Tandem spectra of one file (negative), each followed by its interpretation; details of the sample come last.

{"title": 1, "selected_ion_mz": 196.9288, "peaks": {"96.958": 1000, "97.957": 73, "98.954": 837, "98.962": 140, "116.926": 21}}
Likely inorganic or metal-containing ion. Confidence 0.80. The spectrum may be mixed. RT = 12.5 min Collision energy 35.

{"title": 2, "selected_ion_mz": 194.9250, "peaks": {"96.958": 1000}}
Likely inorganic or metal-containing ion. A better scan would help confirm this. Confidence 0.78. RT = 12.5 min Collision energy 35.

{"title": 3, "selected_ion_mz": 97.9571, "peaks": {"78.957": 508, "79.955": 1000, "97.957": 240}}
Likely inorganic or metal-containing ion. Confidence 0.80. RT = 12.5 min Collision energy 35.

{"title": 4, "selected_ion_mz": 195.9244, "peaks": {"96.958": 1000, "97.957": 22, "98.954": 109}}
Likely inorganic or metal-containing ion. Confidence 0.80. RT = 12.6 min Collision energy 35.

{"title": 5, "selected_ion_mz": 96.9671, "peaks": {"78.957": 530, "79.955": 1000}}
Likely inorganic or metal-containing ion. A better scan would help confirm this. Confidence 0.78. The spectrum may be mixed. RT = 12.6 min Collision energy 35.

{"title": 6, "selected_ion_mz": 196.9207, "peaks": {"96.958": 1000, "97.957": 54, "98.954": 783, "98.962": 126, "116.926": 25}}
Likely inorganic or metal-containing ion. Confidence 0.80. RT = 12.6 min Collision energy 35.

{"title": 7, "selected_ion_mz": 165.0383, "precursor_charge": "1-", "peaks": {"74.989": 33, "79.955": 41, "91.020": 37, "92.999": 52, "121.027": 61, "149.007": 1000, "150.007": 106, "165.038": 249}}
Candidate ion formulas, none certain: C9H9OS- 0.40. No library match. RT = 12.8 min Collision energy 35.

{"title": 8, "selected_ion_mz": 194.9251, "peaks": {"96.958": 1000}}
Likely inorganic or metal-containing ion. A better scan would help confirm this. Confidence 0.78. RT = 12.9 min Collision energy 35.

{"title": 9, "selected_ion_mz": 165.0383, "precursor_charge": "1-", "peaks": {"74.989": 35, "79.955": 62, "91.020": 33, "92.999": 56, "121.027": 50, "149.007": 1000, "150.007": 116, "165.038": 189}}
Candidate ion formulas, none certain: C9H9OS- 0.44. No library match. RT = 13.8 min Collision energy 35.

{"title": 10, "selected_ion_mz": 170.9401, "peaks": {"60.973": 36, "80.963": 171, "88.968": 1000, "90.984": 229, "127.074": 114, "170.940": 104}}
Likely inorganic or metal-containing ion. Confidence 0.80. The spectrum may be mixed. RT = 13.9 min Collision energy 35.

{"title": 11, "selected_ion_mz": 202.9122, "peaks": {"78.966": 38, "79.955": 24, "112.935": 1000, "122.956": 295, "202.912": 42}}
Likely inorganic or metal-containing ion. Confidence 0.80. RT = 14.0 min Collision energy 35.

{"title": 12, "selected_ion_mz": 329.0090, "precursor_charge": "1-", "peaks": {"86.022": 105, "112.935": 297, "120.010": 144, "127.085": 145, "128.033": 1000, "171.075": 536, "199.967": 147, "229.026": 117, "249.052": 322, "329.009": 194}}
Losses from the precursor: SO3 to 249.052, C5H7NO3 to 199.967. No confident formula. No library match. RT = 14.1 min Collision energy 35.

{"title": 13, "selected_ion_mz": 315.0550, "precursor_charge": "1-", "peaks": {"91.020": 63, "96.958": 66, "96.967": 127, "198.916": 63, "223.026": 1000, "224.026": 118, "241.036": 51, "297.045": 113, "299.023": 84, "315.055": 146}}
Losses from the precursor: H2O to 297.045. Candidate ion formulas, none certain: C14H11N4O3S- 0.29. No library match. RT = 14.7 min Collision energy 35.

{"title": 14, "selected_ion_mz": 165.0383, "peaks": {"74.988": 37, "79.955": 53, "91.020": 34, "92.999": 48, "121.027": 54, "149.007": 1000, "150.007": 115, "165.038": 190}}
Candidate ion formulas, none certain: C9H9OS- 0.46. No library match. RT = 14.8 min Collision energy 35.

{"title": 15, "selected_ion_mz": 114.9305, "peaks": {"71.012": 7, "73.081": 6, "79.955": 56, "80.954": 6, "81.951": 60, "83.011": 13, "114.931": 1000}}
Likely inorganic or metal-containing ion. Confidence 0.80. RT = 15.2 min Collision energy 35.

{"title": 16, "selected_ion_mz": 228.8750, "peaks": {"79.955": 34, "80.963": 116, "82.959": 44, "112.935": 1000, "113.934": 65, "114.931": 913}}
Likely inorganic or metal-containing ion. Confidence 0.80. RT = 15.3 min Collision energy 35.

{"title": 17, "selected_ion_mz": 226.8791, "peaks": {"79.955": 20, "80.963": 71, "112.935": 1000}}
Likely inorganic or metal-containing ion. Confidence 0.80. RT = 15.3 min Collision energy 35.

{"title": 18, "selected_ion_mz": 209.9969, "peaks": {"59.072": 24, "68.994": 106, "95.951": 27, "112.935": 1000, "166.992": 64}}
Likely inorganic or metal-containing ion. Confidence 0.65. RT = 15.5 min Collision energy 35.

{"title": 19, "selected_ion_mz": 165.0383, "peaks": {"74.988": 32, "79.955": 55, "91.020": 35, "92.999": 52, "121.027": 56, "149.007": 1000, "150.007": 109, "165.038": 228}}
Candidate ion formulas, none certain: C9H9OS- 0.42. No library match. RT = 16.0 min Collision energy 35.

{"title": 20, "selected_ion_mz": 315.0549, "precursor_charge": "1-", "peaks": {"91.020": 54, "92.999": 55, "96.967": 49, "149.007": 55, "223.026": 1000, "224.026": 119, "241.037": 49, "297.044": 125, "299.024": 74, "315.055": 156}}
Losses from the precursor: H2O to 297.044. Candidate ion formulas, none certain: C13H15O7S- 0.38. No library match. RT = 16.2 min Collision energy 35.

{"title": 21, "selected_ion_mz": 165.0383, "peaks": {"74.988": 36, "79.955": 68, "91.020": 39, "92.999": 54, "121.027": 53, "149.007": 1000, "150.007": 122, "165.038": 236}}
Candidate ion formulas, none certain: C9H9OS- 0.41. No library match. RT = 16.8 min Collision energy 35.

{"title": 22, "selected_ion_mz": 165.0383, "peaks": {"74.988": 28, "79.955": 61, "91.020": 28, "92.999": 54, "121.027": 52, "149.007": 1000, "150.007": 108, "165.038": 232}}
Candidate ion formulas, none certain: C9H9OS- 0.45. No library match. RT = 17.5 min Collision energy 35.

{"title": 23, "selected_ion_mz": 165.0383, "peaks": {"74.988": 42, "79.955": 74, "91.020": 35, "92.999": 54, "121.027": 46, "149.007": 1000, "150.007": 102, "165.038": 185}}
Candidate ion formulas, none certain: C9H9OS- 0.54. The first would be C9H10OS as [M-H]-. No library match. RT = 18.6 min Collision energy 35.

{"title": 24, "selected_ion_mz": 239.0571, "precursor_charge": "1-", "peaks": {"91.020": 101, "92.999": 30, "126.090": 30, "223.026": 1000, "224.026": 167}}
Candidate ion formulas, none certain: C12H7N4O2- 0.38; C12H15OS2- 0.26. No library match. RT = 19.1 min Collision energy 35.

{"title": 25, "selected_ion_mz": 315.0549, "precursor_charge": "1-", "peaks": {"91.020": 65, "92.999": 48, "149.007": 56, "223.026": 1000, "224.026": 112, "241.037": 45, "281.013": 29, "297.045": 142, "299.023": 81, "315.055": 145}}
Losses from the precursor: H2O to 297.045. Candidate ion formulas, none certain: C13H15O7S- 0.13. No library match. RT = 19.2 min Collision energy 35.

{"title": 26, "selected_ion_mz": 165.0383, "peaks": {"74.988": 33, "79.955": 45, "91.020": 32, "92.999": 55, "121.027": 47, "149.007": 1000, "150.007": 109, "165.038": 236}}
Candidate ion formulas, none certain: C9H9OS- 0.44. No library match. RT = 19.5 min Collision energy 35.

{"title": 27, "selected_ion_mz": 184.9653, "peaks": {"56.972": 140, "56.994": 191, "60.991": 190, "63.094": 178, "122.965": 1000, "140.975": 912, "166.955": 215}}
Likely inorganic or metal-containing ion. Confidence 0.80. RT = 19.8 min Collision energy 35.

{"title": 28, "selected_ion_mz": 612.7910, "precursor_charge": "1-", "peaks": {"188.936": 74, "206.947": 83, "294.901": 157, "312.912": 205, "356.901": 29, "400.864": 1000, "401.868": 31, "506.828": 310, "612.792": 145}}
Likely inorganic or metal-containing ion. Confidence 0.80. RT = 19.9 min Collision energy 35.

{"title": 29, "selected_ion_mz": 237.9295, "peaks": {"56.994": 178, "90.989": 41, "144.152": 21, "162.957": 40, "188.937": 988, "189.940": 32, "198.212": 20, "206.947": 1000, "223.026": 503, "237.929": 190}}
Likely metal adduct ion. Confidence 0.58. RT = 19.9 min Collision energy 35.

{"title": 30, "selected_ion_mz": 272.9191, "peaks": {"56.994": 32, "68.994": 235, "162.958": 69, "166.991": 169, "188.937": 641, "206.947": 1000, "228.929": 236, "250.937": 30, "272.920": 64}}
Likely inorganic or metal-containing ion. Confidence 0.80. RT = 19.9 min Collision energy 35.

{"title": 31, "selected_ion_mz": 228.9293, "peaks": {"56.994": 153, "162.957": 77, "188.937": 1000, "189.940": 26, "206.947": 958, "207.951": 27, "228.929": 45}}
Likely inorganic or metal-containing ion. Confidence 0.80. RT = 19.9 min Collision energy 35.

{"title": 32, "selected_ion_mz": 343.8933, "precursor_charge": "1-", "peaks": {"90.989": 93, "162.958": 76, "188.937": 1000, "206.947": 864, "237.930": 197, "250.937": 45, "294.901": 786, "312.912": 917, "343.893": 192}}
Likely inorganic or metal-containing ion. Confidence 0.80. RT = 20.0 min Collision energy 35.

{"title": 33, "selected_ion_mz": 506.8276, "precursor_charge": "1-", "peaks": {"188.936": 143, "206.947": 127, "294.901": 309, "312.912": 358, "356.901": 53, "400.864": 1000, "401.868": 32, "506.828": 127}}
Likely inorganic or metal-containing ion. Confidence 0.80. RT = 20.0 min Collision energy 35.

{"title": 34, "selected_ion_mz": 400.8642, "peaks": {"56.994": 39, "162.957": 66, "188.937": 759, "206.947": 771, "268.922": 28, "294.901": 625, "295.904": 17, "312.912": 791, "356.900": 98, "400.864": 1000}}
Likely inorganic or metal-containing ion. Confidence 0.80. RT = 20.0 min Collision energy 35.

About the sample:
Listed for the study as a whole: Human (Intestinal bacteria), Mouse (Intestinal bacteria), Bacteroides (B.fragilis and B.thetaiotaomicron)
Instrument: Thermo Q-Exactive HF
Study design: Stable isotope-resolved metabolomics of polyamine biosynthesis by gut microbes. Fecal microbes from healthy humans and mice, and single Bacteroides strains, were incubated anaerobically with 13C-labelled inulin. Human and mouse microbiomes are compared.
Sample: material: microbial cells; time: 24 h; treatment: 13C-labelled inulin tracer; method: HILIC-HRMS
Study: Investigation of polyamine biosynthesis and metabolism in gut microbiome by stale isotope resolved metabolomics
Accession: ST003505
